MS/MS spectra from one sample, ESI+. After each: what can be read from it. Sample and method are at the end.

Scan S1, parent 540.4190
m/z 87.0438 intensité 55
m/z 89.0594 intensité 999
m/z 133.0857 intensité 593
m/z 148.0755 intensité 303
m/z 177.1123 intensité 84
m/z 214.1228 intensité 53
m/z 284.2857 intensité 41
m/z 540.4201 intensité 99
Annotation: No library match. No formula scored well. By mass alone: 133.0857 C6H13O3+, 89.0594 C4H9O2+, 87.0438 C4H7O2+. RT 17.0 min.

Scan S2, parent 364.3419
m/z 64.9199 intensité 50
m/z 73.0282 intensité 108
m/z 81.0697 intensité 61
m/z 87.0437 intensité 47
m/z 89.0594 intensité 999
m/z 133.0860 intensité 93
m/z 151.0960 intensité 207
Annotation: [M+NH4]+ of C20H42O4; a weak lead is 2-[2-(2-tetradecoxyethoxy)ethoxy]ethanol, CCCCCCCCCCCCCCOCCOCCOCCO or something close to it. Class: Organooxygen compounds. (p = 0.52). RT 17.3 min.
Fragment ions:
  151.0960 C6H15O4+
  87.0437 C4H7O2+
  81.0697 C6H9+
  73.0282 C3H5O2+
Candidates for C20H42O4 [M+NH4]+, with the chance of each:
  2-[2-(2-tetradecoxyethoxy)ethoxy]ethanol, CCCCCCCCCCCCCCOCCOCCOCCO: 42%
  not listed: 58%

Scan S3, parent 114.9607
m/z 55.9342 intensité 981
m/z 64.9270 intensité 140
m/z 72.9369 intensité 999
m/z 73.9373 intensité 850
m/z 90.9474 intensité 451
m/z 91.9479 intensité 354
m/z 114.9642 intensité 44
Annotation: Likely inorganic or metal-containing ion. (p = 0.80). RT 18.6 min.

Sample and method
Organism or sample type: Piper
MS platform: Orbitrap ID-X
Study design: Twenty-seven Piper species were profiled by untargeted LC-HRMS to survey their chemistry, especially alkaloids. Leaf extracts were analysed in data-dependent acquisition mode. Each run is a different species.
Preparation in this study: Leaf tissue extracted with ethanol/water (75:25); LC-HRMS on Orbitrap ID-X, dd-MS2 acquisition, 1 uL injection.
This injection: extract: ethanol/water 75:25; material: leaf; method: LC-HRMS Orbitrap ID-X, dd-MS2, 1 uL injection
Dataset: Piper Plants LC-HRMS Screening
MassIVE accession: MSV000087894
